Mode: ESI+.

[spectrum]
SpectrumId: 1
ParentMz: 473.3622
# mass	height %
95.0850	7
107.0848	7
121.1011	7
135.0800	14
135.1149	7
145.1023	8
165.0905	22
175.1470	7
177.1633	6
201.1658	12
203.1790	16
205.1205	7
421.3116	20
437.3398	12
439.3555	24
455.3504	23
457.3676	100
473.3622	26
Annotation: Ion formula C30H49O4+; adduct and structure open. It comes off at 9.6 min.

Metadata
Source given for the study: eudicotyledons
Mass spectrometer: Maxis II q-TOF
Preparation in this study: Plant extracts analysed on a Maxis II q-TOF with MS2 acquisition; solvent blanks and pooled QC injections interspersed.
Project: Various plant parts
Accession: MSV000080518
